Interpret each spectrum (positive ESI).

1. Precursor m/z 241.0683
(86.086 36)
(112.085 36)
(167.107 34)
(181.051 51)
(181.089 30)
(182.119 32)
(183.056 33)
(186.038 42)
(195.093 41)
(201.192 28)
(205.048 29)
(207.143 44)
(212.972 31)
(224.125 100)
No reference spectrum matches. No confident formula. Losses from the precursor: 2 H2O to 205.048. Eluted at 175 s.

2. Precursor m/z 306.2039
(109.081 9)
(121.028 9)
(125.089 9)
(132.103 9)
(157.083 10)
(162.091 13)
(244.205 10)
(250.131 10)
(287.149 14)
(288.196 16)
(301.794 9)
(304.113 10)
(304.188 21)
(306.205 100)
Ion formula probably C18H28NO3+. A better scan would help confirm this. Eluted at 194 s.

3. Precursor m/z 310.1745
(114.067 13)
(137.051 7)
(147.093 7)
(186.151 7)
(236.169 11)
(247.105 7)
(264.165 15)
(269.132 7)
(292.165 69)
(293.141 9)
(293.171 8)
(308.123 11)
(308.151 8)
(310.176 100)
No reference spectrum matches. Ranked ion formulas (unconfirmed): C15H24N3O4+ (score 0.80, explains 57%). If right, neutral C15H23N3O4, [M+H]+. Under C15H24N3O4+: assigned ions: 292.165 C15H22N3O3+, 247.105 C13H15N2O3+, 186.151 C10H20NO2+, 147.093 C9H11N2+. Losses from the precursor: H2O to 292.165. Eluted at 179 s.

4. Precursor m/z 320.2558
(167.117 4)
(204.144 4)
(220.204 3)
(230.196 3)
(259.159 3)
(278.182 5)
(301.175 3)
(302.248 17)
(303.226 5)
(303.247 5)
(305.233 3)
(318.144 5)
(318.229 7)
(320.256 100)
Ion formula probably C20H34NO2+. Eluted at 278 s.

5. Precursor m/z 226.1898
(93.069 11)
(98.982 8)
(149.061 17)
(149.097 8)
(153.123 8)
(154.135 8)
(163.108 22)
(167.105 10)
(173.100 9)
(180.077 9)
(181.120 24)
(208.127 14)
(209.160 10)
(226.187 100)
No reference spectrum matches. No confident formula. Eluted at 219 s.

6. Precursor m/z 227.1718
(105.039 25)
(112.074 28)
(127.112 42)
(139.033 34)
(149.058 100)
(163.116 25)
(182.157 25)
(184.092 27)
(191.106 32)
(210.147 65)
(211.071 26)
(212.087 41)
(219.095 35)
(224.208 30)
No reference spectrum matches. No confident formula. Losses from the precursor: NH3 to 210.147. Eluted at 205 s.

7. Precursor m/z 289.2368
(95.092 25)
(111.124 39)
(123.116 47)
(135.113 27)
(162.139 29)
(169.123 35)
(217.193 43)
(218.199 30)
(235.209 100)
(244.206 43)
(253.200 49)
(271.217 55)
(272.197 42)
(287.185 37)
Ion formula probably C16H33O4+. A better scan would help confirm this. Some main peaks are unassigned, so the spectrum may be mixed. Eluted at 265 s.

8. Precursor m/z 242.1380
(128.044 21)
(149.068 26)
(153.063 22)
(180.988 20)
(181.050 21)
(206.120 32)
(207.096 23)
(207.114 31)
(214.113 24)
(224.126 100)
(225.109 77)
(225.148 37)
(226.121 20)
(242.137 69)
Ion formula probably C12H20NO4+. Eluted at 174 s.

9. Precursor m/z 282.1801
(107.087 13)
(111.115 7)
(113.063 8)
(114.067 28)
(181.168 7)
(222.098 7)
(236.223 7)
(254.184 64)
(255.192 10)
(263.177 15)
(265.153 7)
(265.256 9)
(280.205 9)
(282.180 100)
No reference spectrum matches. Ranked ion formulas (unconfirmed): C14H24N3O3+ (score 0.75, explains 47%). If right, neutral C14H23N3O3, [M+H]+. Under C14H24N3O3+: peaks explained: 265.153 C14H21N2O3+, 254.184 C13H24N3O2+, 114.067 C4H8N3O+, 107.087 C8H11+. Losses from the precursor: NH3 to 265.153, CO to 254.184. Eluted at 237 s.

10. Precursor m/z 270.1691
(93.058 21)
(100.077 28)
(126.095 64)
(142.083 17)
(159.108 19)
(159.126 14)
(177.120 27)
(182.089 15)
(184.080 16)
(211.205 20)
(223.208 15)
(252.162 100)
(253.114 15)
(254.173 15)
Ion formula probably C14H24NO4+. Eluted at 236 s.

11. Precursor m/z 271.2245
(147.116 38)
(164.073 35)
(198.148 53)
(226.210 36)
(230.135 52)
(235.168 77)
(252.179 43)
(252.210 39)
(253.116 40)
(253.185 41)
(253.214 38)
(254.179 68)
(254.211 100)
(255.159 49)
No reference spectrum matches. No confident formula. Losses from the precursor: H2O to 253.214. Eluted at 265 s.

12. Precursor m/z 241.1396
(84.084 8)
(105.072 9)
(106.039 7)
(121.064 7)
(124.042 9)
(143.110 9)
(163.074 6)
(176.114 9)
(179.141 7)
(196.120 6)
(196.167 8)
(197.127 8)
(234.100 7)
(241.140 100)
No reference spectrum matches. No confident formula. Losses from the precursor: CH3NO to 196.120. Eluted at 191 s.

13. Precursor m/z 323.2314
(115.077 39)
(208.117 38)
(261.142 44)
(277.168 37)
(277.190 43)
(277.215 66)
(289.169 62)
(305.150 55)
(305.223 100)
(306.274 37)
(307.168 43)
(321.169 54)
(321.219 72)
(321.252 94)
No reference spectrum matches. No confident formula. Losses from the precursor: H2O to 305.223, C2H6O to 277.190. Eluted at 273 s.

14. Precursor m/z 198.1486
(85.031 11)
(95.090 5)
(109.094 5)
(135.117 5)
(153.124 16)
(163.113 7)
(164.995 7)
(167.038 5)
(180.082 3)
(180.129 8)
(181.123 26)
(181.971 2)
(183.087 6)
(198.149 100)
Ion formula probably C11H20NO2+. Eluted at 222 s.

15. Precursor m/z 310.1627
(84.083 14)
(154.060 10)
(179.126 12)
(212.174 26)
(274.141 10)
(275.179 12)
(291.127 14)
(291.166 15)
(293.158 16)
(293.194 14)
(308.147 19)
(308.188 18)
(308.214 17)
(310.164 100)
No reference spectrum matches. No confident formula. Losses from the precursor: 2 H2O to 274.141. Eluted at 182 s.

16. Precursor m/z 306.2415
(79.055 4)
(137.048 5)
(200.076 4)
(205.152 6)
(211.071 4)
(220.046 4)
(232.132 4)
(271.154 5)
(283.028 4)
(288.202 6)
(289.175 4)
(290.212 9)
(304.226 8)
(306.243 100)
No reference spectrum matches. No confident formula. Fragments with one fitting formula: 79.055 C6H7+. Eluted at 228 s.

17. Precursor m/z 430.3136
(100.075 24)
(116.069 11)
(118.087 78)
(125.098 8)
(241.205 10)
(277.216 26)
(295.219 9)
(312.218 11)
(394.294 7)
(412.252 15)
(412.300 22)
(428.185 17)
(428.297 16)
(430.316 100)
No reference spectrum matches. No confident formula. Fragments with one fitting formula: 118.087 C5H12NO2+, 116.069 C5H10NO2+. Eluted at 231 s.

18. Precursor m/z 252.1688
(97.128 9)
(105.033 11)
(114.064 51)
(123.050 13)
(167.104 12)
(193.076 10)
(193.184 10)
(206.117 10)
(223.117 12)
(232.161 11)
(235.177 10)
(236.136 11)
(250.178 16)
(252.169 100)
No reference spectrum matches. No confident formula. Eluted at 180 s.

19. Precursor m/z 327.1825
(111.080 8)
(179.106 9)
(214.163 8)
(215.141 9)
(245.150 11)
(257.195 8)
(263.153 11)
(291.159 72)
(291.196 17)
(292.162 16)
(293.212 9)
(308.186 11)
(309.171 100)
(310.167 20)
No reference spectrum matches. Ranked ion formulas (unconfirmed): C18H23N4O2+ (score 0.09, explains 52%). Losses from the precursor: H2O to 309.171. Eluted at 240 s.

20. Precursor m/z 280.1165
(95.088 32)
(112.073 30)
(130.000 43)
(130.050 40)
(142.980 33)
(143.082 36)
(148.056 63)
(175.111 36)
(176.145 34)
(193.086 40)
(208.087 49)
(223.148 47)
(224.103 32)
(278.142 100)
Ion formula probably C14H18NO5+. A better scan would help confirm this. Some main peaks are unassigned, so the spectrum may be mixed. Eluted at 170 s.

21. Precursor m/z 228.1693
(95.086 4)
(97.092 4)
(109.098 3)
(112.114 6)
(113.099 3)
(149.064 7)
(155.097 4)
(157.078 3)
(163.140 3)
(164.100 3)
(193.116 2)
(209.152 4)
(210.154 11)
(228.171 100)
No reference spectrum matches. No confident formula. Fragments with one fitting formula: 95.086 C7H11+. Eluted at 171 s.

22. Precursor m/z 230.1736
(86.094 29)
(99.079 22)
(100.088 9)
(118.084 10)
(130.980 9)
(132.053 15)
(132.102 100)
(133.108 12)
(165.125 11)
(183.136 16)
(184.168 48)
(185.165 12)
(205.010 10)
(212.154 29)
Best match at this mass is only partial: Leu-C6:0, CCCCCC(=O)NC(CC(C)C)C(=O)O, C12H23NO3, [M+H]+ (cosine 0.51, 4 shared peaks). Ranked ion formulas (unconfirmed): C12H24NO3+ (score 0.58, explains 42%). If right, neutral C12H23NO3, [M+H]+. Under C12H24NO3+: main product ions: 184.168 C11H22NO+, 132.102 C6H14NO2+, 99.079 C6H11O+. Losses from the precursor: CH2O2 to 184.168. Eluted at 247 s.

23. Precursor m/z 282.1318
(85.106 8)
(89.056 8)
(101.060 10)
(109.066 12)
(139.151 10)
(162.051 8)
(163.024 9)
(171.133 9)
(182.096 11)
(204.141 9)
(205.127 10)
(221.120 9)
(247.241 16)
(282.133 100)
Ion formula probably C12H21NNaO5+. Another ion of the same compound would help confirm this. Eluted at 171 s.

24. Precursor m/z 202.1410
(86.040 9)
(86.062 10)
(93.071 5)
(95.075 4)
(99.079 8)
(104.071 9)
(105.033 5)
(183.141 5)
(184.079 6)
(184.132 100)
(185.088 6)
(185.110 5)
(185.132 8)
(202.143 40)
Ion formula probably C10H20NO3+. A better scan would help confirm this. Estimated probability 0.75. Eluted at 178 s.
Annotated peaks: 202.143: C10H20NO3+ precursor; 184.132: C10H18NO2+ (H2O lost); 105.033: C7H5O+ (C3H15NO2 lost); 104.071: C4H10NO2+ (C6H10O lost); 99.079: C6H11O+; 93.071: C7H9+; 86.062: C4H8NO+

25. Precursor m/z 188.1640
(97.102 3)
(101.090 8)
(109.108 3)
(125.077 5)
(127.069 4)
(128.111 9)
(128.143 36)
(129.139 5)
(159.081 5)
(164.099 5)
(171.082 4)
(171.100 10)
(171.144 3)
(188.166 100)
Ion formula C10H22NO2+; adduct and structure open. A better scan would help confirm this. Eluted at 190 s.

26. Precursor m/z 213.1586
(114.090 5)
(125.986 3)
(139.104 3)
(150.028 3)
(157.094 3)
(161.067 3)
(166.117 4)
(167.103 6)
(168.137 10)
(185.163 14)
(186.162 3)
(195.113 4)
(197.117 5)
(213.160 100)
Ion formula probably C11H21N2O2+. A better scan would help confirm this. Eluted at 175 s.

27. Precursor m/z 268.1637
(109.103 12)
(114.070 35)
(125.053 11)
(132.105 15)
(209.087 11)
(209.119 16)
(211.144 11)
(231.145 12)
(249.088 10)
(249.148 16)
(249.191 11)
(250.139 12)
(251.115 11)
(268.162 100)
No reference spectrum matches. No confident formula. Fragments with one fitting formula: 109.103 C8H13+. Eluted at 182 s.

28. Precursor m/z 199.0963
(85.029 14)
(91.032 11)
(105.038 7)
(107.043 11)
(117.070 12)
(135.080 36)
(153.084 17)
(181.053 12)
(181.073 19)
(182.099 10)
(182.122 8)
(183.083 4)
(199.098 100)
Ion formula probably C10H15O4+. A better scan would help confirm this. Eluted at 165 s.

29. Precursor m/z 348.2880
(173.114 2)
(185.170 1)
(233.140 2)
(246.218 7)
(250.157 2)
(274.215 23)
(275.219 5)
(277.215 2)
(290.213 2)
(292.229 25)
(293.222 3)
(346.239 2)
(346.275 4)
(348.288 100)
Ion formula probably C22H38NO2+. Estimated probability 0.77. Eluted at 274 s.
Annotated peaks: 348.288: C22H38NO2+ precursor; 292.229: C18H30NO2+ (C4H8 lost); 290.213: C18H28NO2+ (C4H10 lost); 277.215: C18H29O2+ (C4H9N lost); 274.215: C18H28NO+ (C4H10O lost)

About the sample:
Organism: Homo sapiens
Mass spectrometer: maXis
Extract: 80% methanol
Clinical group: deceased
Material: skin swab
Method: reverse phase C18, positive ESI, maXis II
Treatment: decomposition of donor body outdoors
Dataset: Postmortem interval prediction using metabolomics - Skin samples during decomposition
